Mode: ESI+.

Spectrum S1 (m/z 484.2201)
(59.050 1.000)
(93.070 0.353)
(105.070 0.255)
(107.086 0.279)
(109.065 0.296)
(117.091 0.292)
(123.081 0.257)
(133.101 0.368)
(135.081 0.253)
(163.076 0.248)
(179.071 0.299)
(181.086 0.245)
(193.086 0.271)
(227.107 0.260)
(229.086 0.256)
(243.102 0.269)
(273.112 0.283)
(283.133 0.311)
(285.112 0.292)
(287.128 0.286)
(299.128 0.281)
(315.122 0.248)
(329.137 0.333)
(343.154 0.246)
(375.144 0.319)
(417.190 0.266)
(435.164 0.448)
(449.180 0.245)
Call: Fragments with one fitting formula: 133.101 C10H13+, 123.081 C8H11O+, 109.065 C7H9O+, 107.086 C8H11+, 105.070 C8H9+, 93.070 C7H9+, 59.050 C3H7O+. tR 8.0 min.

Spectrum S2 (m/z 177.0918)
(67.055 0.040) "C5H7+ (loss of C6H6O2)"
(79.055 0.048) "C6H7+ (loss of C5H6O2)"
(91.055 0.105) "C7H7+ (loss of C4H6O2)"
(93.070 0.105) "C7H9+ (loss of C4H4O2)"
(105.070 0.121) "C8H9+ (loss of C3H4O2)"
(107.086 0.147) "C8H11+ (loss of C3H2O2)"
(111.044 0.053) "C6H7O2+ (loss of C5H6)"
(117.070 0.161) "C9H9+ (loss of C2H4O2)"
(119.086 0.156) "C9H11+ (loss of C2H2O2)"
(121.065 0.063) "C8H9O+ (loss of C3H4O)"
(121.101 0.083) "C9H13+ (loss of C2O2)"
(131.086 0.319) "C10H11+ (loss of CH2O2)"
(133.065 0.058) "C9H9O+ (loss of C2H4O)"
(133.101 0.235) "C10H13+ (loss of CO2)"
(135.081 0.142) "C9H11O+ (loss of C2H2O)"
(145.065 0.063) "C10H9O+ (loss of CH4O)"
(147.081 0.097) "C10H11O+ (loss of CH2O)"
(147.117 0.070)
(149.024 0.120)
(149.060 0.070) "C9H9O2+ (loss of C2H4)"
(149.096 0.316) "C10H13O+ (loss of CO)"
(157.101 0.070)
(159.081 0.177) "C11H11O+ (loss of H2O)"
(159.117 0.045)
(175.076 0.206)
(175.112 0.465)
(175.148 0.094)
(177.091 1.000) "C11H13O2+ precursor"
Call: Ion formula C11H13O2+; adduct and structure open. Confidence 0.99. tR 8.1 min.

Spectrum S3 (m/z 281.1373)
(119.086 0.057) "C9H11+ (loss of C4H11NaO5)"
(133.101 0.064) "C10H13+ (loss of C3H9NaO5)"
(135.081 0.049) "C9H11O+ (loss of C4H11NaO4)"
(149.024 0.103)
(149.096 0.049) "C10H13O+ (loss of C3H9NaO4)"
(161.096 0.079) "C11H13O+ (loss of C2H9NaO4)"
(163.076 0.047) "C10H11O2+ (loss of C3H11NaO3)"
(173.096 0.047) "C12H13O+ (loss of CH9NaO4)"
(177.091 0.049) "C11H13O2+ (loss of C2H9NaO3)"
(189.091 0.062) "C12H13O2+ (loss of CH9NaO3)"
(191.107 0.057) "C12H15O2+ (loss of CH7NaO3)"
(203.107 0.063) "C13H15O2+ (loss of H7NaO3)"
(205.122 0.057) "C13H17O2+ (loss of H5NaO3)"
(207.102 0.044) "C12H15O3+ (loss of CH7NaO2)"
(219.102 0.047)
(219.138 0.042)
(221.082 0.044)
(221.097 0.049)
(221.117 0.089) "C13H17O3+ (loss of H5NaO2)"
(221.132 0.061)
(223.112 0.070)
(237.128 0.051)
(248.128 0.046)
(249.112 0.067)
(253.122 0.064)
(279.138 0.073)
(279.159 0.057)
(281.136 1.000) "C13H22NaO5+ precursor"
Call: Best ion formula, uncertain: C13H22NaO5+. Confidence 0.61. tR 8.1 min.

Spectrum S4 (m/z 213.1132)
(93.070 0.135) "C7H9+ (loss of C4H8O4)"
(95.086 0.084) "C7H11+ (loss of C4H6O4)"
(107.086 0.131) "C8H11+ (loss of C3H6O4)"
(109.065 0.124) "C7H9O+ (loss of C4H8O3)"
(111.044 0.098) "C6H7O2+ (loss of C5H10O2)"
(121.102 0.265) "C9H13+ (loss of C2H4O4)"
(131.086 0.091) "C10H11+ (loss of CH6O4)"
(133.101 0.122) "C10H13+ (loss of CH4O4)"
(139.112 0.308) "C9H15O+ (loss of C2H2O3)"
(143.086 0.091)
(149.096 0.262) "C10H13O+ (loss of CH2O2 + H2O)"
(151.112 0.195) "C10H15O+ (loss of CH2O3)"
(155.086 0.115)
(157.101 0.162)
(167.107 1.000) "C10H15O2+ (loss of CH2O2)"
(168.110 0.088)
(169.102 0.146)
(171.081 0.095)
(171.117 0.122)
(179.107 0.087)
(185.096 0.276)
(185.133 0.101)
(187.112 0.103)
(195.102 0.226) "C11H15O3+ (loss of H2O)"
(211.112 0.290)
(211.133 0.113)
(211.148 0.187)
(213.113 0.186) "C11H17O4+ precursor"
Call: Likely formula C11H16O4 ([M+H]+, ion C11H17O4+). Confidence 0.77. tR 8.1 min.

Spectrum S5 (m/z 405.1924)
(189.091 0.179) "C12H13O2+"
(213.091 0.168) "C14H13O2+ (loss of C8H16O5)"
(227.107 0.214) "C15H15O2+ (loss of C7H14O5)"
(241.122 0.177) "C16H17O2+ (loss of C6H12O5)"
(243.138 0.181) "C16H19O2+ (loss of C6H10O5)"
(253.122 0.212) "C17H17O2+ (loss of C5H12O5)"
(257.117 0.217) "C16H17O3+ (loss of C6H12O4)"
(267.137 0.196) "C18H19O2+ (loss of C4H10O5)"
(269.117 0.229) "C17H17O3+ (loss of C5H12O4)"
(271.133 0.202) "C17H19O3+ (loss of C5H10O4)"
(283.133 0.200) "C18H19O3+ (loss of C4H10O4)"
(285.112 0.233) "C17H17O4+ (loss of C5H12O3)"
(285.149 0.223) "C18H21O3+ (loss of C4H8O4)"
(313.108 0.174)
(313.144 0.220) "C19H21O4+ (loss of C3H8O3)"
(327.160 0.245) "C20H23O4+ (loss of C2H6O3)"
(331.153 0.208) "C19H23O5+ (loss of C3H6O2)"
(343.154 0.178) "C20H23O5+ (loss of C2H6O2)"
(345.134 0.203) "C19H21O6+ (loss of C3H8O)"
(345.169 0.281) "C20H25O5+ (loss of C2H4O2)"
(355.157 0.169)
(373.126 0.183)
(373.165 0.312) "C21H25O6+ (loss of CH4O)"
(387.180 0.196) "C22H27O6+ (loss of H2O)"
(403.176 0.250)
(403.211 0.194)
(403.304 0.496)
(405.190 1.000) "C22H29O7+ precursor"
Call: Likely formula C22H28O7 ([M+H]+, ion C22H29O7+). Confidence 0.95. tR 8.1 min.
Chance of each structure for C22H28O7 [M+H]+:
- COC(=O)C1CC(OC)C(=O)C2C1(C)CCC1C(=O)OC(c3ccoc3)CC12C (19%)
- not listed (81%)

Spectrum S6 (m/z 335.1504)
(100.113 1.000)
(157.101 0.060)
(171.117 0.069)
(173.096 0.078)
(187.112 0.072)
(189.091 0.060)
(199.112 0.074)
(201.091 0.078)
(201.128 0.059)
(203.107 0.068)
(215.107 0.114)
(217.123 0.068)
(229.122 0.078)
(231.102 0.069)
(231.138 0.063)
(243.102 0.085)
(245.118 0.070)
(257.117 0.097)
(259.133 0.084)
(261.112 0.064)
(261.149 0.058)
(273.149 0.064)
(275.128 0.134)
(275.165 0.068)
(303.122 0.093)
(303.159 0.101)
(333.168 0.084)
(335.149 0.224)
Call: Best ion formula, uncertain: C18H23O6+. Much of the strong signal is not assigned to this ion. tR 8.1 min.

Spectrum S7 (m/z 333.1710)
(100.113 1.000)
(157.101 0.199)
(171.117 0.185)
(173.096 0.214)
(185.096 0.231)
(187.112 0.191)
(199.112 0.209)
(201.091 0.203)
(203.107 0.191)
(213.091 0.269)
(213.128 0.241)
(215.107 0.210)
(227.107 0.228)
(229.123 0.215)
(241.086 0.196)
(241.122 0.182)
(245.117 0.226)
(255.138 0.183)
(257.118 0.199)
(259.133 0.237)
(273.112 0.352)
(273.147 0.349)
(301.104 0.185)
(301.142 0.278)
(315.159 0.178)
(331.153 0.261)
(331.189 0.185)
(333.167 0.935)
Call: Precursor loses H2O to 315.159, C6H10O4 to 187.112, C6H10O5 to 171.117. Fragments with one fitting formula: 171.117 C13H15+, 157.101 C12H13+, 100.113 C6H14N+. tR 8.1 min.

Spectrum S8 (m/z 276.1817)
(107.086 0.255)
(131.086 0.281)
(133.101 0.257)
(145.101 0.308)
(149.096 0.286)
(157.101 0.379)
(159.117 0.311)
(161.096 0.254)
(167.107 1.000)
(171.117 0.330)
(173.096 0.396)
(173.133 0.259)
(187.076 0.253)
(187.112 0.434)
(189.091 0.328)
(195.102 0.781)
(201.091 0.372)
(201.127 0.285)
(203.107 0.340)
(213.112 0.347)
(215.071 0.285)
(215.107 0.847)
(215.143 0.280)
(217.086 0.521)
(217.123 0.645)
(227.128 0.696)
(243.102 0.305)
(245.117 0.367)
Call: Best ion formula, uncertain: C13H26NO5+. tR 8.1 min.

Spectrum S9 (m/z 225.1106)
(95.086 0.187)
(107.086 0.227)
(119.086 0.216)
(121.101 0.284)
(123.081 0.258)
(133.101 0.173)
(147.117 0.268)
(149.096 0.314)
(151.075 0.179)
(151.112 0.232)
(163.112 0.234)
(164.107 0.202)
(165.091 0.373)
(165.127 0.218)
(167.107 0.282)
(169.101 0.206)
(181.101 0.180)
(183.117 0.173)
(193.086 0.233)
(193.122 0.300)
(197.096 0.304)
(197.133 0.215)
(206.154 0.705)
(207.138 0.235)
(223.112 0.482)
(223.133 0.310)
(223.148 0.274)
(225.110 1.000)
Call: Ion formula C10H18NaO4+; adduct and structure open. This ion alone may not settle the call. tR 8.1 min.

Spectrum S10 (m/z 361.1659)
(126.022 0.399)
(173.096 0.194) "C12H13O+ (loss of C8H12O5)"
(199.112 0.209) "C14H15O+ (loss of C6H10O5)"
(201.091 0.163) "C13H13O2+ (loss of C7H12O4)"
(211.112 0.200) "C15H15O+ (loss of C5H10O5)"
(213.091 0.184) "C14H13O2+ (loss of C6H12O4)"
(213.128 0.201) "C15H17O+ (loss of C5H8O5)"
(215.107 0.195) "C14H15O2+ (loss of C6H10O4)"
(227.107 0.250) "C15H15O2+ (loss of C5H10O4)"
(229.123 0.228) "C15H17O2+ (loss of C5H8O4)"
(241.086 0.159) "C15H13O3+ (loss of C5H12O3)"
(241.122 0.317) "C16H17O2+ (loss of C4H8O4)"
(243.102 0.203) "C15H15O3+ (loss of C5H10O3)"
(255.138 0.231) "C17H19O2+ (loss of C3H6O4)"
(257.117 0.174) "C16H17O3+ (loss of C4H8O3)"
(269.117 0.249) "C17H17O3+ (loss of C3H8O3)"
(271.133 0.171) "C17H19O3+ (loss of C3H6O3)"
(273.149 0.161) "C17H21O3+ (loss of C3H4O3)"
(283.134 0.216) "C18H19O3+ (loss of C2H6O3)"
(285.149 0.240) "C18H21O3+ (loss of C2H4O3)"
(287.128 0.173) "C17H19O4+ (loss of C3H6O2)"
(301.107 0.223) "C17H17O5+ (loss of C3H8O)"
(301.143 0.399) "C18H21O4+ (loss of C2H4O2)"
(315.159 0.220) "C19H23O4+ (loss of CH2O2)"
(329.138 0.314) "C19H21O5+ (loss of CH4O)"
(343.154 0.175) "C20H23O5+ (loss of H2O)"
(359.185 0.200)
(361.164 1.000) "C20H25O6+ precursor"
Call: Likely formula C20H24O6 ([M+H]+, ion C20H25O6+). Confidence 0.88. tR 8.2 min.

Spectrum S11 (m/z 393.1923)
(69.071 0.278) "C5H9+"
(199.112 0.298) "C14H15O+ (loss of C7H14O6)"
(215.107 0.234) "C14H15O2+ (loss of C7H14O5)"
(227.107 0.272) "C15H15O2+ (loss of C6H14O5)"
(229.123 0.236) "C15H17O2+ (loss of C6H12O5)"
(231.102 0.246) "C14H15O3+ (loss of C7H14O4)"
(241.122 0.308) "C16H17O2+ (loss of C5H12O5)"
(245.118 0.242) "C15H17O3+ (loss of C6H12O4)"
(255.138 0.289) "C17H19O2+ (loss of C4H10O5)"
(257.118 0.281) "C16H17O3+ (loss of C5H12O4)"
(259.133 0.241) "C16H19O3+ (loss of C5H10O4)"
(273.112 0.244) "C16H17O4+ (loss of C5H12O3)"
(273.149 0.251) "C17H21O3+ (loss of C4H8O4)"
(283.133 0.244) "C18H19O3+ (loss of C3H10O4)"
(297.149 0.214) "C19H21O3+ (loss of C2H8O4)"
(301.107 0.228)
(301.143 0.336) "C18H21O4+ (loss of C3H8O3)"
(315.159 0.366) "C19H23O4+ (loss of C2H6O3)"
(317.137 0.221)
(319.152 0.211)
(333.133 0.228) "C18H21O6+ (loss of C3H8O)"
(333.168 0.242)
(343.154 0.232) "C20H23O5+ (loss of CH6O2)"
(361.126 0.238)
(361.165 0.324) "C20H25O6+ (loss of CH4O)"
(375.180 0.403) "C21H27O6+ (loss of H2O)"
(391.224 0.651)
(393.190 1.000) "C21H29O7+ precursor"
Call: Best ion formula, uncertain: C21H29O7+. Confidence 0.82. tR 8.2 min.

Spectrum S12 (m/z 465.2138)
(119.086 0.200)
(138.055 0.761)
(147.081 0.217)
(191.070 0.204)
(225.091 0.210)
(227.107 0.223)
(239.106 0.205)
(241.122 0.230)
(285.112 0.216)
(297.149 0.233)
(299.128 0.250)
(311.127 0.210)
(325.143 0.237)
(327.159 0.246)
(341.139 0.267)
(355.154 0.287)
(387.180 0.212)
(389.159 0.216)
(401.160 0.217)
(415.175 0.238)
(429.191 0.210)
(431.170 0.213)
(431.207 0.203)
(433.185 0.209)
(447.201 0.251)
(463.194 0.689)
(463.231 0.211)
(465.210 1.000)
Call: Precursor loses 2 H2O to 429.191. Fragments with one fitting formula: 119.086 C9H11+. tR 8.2 min.

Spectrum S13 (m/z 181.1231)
(72.938 0.019)
(79.055 0.019) "C6H7+ (loss of C5H10O2)"
(81.070 0.025) "C6H9+ (loss of C5H8O2)"
(93.070 0.059) "C7H9+ (loss of C4H8O2)"
(95.086 0.046) "C7H11+ (loss of C4H6O2)"
(97.969 0.024)
(105.070 0.024) "C8H9+ (loss of C3H8O2)"
(107.086 0.082) "C8H11+ (loss of C3H6O2)"
(109.065 0.044) "C7H9O+ (loss of C4H8O)"
(111.044 0.019) "C6H7O2+ (loss of C5H10)"
(113.964 0.132)
(119.086 0.030) "C9H11+ (loss of C2H6O2)"
(121.065 0.081) "C8H9O+ (loss of C3H8O)"
(121.101 0.117) "C9H13+ (loss of C2H4O2)"
(123.081 0.093) "C8H11O+ (loss of C3H6O)"
(125.060 0.024) "C7H9O2+ (loss of C4H8)"
(135.081 0.026) "C9H11O+ (loss of C2H6O)"
(135.117 0.138) "C10H15+ (loss of CH2O2)"
(139.075 0.046) "C8H11O2+ (loss of C3H6)"
(141.959 0.063)
(145.101 0.032) "C11H13+ (loss of 2 H2O)"
(149.060 0.033)
(155.086 0.026)
(159.969 0.020)
(163.112 0.129) "C11H15O+ (loss of H2O)"
(166.078 0.025)
(179.107 0.034)
(181.122 1.000) "C11H17O2+ precursor"
Call: Tentatively Dihydroactinidiolide, CC1(C)CCCC2(C)OC(=O)C=C12 (C11H16O2, [M+H]+). Confidence 0.61. tR 8.2 min.
Chance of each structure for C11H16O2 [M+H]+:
- Dihydroactinidiolide, CC1(C)CCCC2(C)OC(=O)C=C12 (61%)
- CC12CCC(C(=CO)C1=O)C2(C)C (5%)
- 6,6,8-trimethyl-2-oxabicyclo[3.3.1]non-7-en-3-one, CC1=CC(C)(C)C2CC(=O)OC1C2 (3%)
- not listed (31%)

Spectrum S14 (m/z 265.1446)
(121.065 0.215) "C8H9O+ (loss of C7H12O3)"
(133.101 0.119) "C10H13+ (loss of C5H8O4)"
(135.044 0.175) "C8H7O2+ (loss of C7H14O2)"
(135.081 0.138) "C9H11O+ (loss of C6H10O3)"
(145.101 0.155) "C11H13+ (loss of C4H8O4)"
(149.096 0.122) "C10H13O+ (loss of C5H8O3)"
(159.117 0.157) "C12H15+ (loss of C3H6O4)"
(161.096 0.150) "C11H13O+ (loss of C4H8O3)"
(163.112 0.159) "C11H15O+ (loss of C4H6O3)"
(173.096 0.127) "C12H13O+ (loss of C3H8O3)"
(177.091 0.152) "C11H13O2+ (loss of C4H8O2)"
(187.112 0.416) "C13H15O+ (loss of C2H6O3)"
(189.091 0.153) "C12H13O2+ (loss of C3H8O2)"
(191.107 0.264) "C12H15O2+ (loss of C3H6O2)"
(203.107 0.135) "C13H15O2+ (loss of C2H6O2)"
(205.086 0.256) "C12H13O3+ (loss of C3H8O)"
(205.122 0.443) "C13H17O2+ (loss of C2H4O2)"
(207.102 0.142) "C12H15O3+ (loss of C3H6O)"
(223.133 0.132) "C13H19O3+ (loss of C2H2O)"
(232.097 1.000)
(233.081 0.127)
(233.100 0.137)
(233.117 0.514) "C14H17O3+ (loss of CH4O)"
(237.149 0.125) "C14H21O3+ (loss of CO)"
(247.133 0.143) "C15H19O3+ (loss of H2O)"
(263.127 0.142)
(263.164 0.128)
(265.143 0.804) "C15H21O4+ precursor"
Call: Likely formula C15H20O4 ([M+H]+, ion C15H21O4+). Confidence 0.83. tR 8.2 min.
Chance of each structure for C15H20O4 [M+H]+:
- COC(=O)C1=CC2CC(C)(C)CC23CC(=O)OCC13 (6%)
- CCC12CCC(=O)C(CCC(=O)OC)=C1CCC2=O (6%)
- not listed (88%)

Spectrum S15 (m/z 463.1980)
(83.050 0.134) "C5H7O+"
(109.065 0.127) "C7H9O+"
(119.086 0.099) "C9H11+"
(121.102 0.096) "C9H13+"
(138.055 0.200)
(159.081 0.104) "C11H11O+"
(189.091 0.100) "C12H13O2+"
(213.091 0.099) "C14H13O2+"
(251.106 0.103) "C17H15O2+"
(265.122 0.102) "C18H17O2+ (loss of C6H14O7)"
(267.138 0.104) "C18H19O2+ (loss of C6H12O7)"
(295.133 0.103) "C19H19O3+ (loss of C5H12O6)"
(297.149 0.109) "C19H21O3+ (loss of C5H10O6)"
(313.144 0.103) "C19H21O4+ (loss of C5H10O5)"
(325.143 0.112) "C20H21O4+ (loss of C4H10O5)"
(327.159 0.097) "C20H23O4+ (loss of C4H8O5)"
(369.169 0.120) "C22H25O5+ (loss of C2H6O4)"
(371.148 0.119) "C21H23O6+ (loss of C3H8O3)"
(385.165 0.107) "C22H25O6+ (loss of C2H6O3)"
(403.175 0.104) "C22H27O7+ (loss of C2H4O2)"
(413.159 0.113) "C23H25O7+ (loss of CH6O2)"
(429.190 0.102)
(431.170 0.167) "C23H27O8+ (loss of CH4O)"
(445.186 0.128) "C24H29O8+ (loss of H2O)"
(447.201 0.098)
(461.178 0.127)
(461.216 0.133)
(463.194 1.000) "C24H31O9+ precursor"
Call: Best ion formula, uncertain: C24H31O9+. Confidence 0.86. tR 8.2 min.

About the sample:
Listed for the study as a whole: Synechococcus, environmental samples
Mass spectrometer: Q Exactive HF-X
Study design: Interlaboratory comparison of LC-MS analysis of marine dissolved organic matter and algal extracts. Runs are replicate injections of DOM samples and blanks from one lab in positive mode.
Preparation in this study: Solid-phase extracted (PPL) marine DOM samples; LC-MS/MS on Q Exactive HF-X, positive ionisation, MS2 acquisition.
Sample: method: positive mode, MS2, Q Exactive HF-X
Dataset: DOM Interlab-LCMS 2021 - lab 18
